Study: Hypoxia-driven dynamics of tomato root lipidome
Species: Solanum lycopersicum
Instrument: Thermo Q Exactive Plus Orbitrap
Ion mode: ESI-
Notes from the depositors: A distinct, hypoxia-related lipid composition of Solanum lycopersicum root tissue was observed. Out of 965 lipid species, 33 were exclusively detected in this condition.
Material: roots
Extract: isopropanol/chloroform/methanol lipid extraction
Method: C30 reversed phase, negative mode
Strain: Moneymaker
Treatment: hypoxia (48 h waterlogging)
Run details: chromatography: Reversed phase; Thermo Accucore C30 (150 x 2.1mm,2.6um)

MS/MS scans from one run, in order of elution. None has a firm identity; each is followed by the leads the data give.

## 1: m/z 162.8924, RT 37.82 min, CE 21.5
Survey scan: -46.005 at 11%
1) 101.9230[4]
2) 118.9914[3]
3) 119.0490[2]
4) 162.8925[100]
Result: Reads as inorganic or metal-containing ion. This scan alone may not settle the call.

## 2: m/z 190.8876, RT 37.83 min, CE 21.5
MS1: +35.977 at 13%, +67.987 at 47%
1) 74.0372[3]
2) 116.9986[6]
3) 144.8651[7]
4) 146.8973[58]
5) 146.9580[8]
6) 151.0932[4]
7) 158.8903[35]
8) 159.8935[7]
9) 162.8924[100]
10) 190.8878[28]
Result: Reads as inorganic or metal-containing ion.

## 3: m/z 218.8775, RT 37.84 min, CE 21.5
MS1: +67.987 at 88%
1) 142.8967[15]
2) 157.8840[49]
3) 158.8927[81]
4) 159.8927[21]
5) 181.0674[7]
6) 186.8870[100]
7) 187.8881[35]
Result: Reads as inorganic or metal-containing ion.

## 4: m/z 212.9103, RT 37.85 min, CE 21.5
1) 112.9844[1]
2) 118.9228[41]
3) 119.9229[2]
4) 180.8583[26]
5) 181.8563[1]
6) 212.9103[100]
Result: Reads as inorganic or metal-containing ion.

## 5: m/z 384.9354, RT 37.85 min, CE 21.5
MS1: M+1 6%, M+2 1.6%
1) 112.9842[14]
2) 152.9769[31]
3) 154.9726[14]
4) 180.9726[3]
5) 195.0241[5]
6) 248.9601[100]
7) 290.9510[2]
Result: Reads as inorganic or metal-containing ion.

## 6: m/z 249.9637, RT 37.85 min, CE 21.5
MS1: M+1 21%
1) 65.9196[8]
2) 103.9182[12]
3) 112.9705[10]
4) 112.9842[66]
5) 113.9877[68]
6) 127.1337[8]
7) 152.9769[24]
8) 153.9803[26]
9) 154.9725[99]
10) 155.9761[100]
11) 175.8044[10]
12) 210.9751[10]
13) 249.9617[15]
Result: Reads as inorganic or metal-containing ion.

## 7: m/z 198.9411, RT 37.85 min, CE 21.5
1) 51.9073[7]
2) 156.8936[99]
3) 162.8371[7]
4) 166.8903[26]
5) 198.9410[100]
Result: Reads as inorganic or metal-containing ion.

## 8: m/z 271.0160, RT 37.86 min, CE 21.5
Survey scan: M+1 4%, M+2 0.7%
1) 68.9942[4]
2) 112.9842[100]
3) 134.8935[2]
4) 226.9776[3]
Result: Reads as inorganic or metal-containing ion.

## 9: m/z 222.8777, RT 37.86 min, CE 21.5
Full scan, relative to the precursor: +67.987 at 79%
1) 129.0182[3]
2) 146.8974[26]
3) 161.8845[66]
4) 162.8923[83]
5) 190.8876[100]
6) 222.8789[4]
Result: Reads as inorganic or metal-containing ion.

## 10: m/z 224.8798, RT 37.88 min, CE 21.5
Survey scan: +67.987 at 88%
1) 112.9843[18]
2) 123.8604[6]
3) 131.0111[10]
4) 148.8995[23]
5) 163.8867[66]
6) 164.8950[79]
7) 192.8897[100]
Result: Reads as inorganic or metal-containing ion.

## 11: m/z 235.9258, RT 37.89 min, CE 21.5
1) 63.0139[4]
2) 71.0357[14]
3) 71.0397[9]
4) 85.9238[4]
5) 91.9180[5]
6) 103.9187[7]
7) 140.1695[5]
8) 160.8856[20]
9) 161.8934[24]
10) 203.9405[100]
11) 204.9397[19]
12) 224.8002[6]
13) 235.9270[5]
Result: Reads as inorganic or metal-containing ion. The spectrum may be mixed.

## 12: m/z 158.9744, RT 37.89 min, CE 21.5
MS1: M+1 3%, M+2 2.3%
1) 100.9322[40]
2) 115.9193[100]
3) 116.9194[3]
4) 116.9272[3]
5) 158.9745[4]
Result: Reads as inorganic or metal-containing ion.

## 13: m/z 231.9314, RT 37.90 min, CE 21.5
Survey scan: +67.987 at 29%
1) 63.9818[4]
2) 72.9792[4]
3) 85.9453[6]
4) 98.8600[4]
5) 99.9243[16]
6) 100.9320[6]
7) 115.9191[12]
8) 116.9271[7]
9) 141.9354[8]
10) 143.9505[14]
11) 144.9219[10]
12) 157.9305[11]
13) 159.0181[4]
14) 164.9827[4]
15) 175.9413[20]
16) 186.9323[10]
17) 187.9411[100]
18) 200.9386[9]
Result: Reads as inorganic or metal-containing ion.

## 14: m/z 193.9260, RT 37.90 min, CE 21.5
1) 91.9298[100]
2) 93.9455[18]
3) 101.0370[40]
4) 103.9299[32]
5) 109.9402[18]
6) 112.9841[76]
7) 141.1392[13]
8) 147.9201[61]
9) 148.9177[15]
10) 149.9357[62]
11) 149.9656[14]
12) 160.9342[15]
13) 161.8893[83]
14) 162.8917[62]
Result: Reads as inorganic or metal-containing ion. The spectrum may be mixed.

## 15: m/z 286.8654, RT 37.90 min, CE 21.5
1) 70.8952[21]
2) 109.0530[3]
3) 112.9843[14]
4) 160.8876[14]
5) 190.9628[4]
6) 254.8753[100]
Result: Reads as inorganic or metal-containing ion. This scan alone may not settle the call.

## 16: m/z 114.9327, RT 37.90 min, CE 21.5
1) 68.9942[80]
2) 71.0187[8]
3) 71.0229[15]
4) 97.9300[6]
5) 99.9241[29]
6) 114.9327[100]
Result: Reads as inorganic or metal-containing ion. This scan alone may not settle the call. The spectrum may be mixed.

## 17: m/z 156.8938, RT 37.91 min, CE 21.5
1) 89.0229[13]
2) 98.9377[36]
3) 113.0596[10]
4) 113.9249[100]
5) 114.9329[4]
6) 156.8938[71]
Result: Reads as inorganic or metal-containing ion. The spectrum may be mixed.

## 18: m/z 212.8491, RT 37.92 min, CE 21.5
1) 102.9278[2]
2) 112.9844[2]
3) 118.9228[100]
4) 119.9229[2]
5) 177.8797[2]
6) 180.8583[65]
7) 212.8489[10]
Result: Reads as inorganic or metal-containing ion. The spectrum may be mixed.

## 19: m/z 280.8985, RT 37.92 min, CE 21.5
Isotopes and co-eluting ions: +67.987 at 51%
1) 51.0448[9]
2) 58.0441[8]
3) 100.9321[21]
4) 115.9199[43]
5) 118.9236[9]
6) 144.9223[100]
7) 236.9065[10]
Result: Reads as inorganic or metal-containing ion.
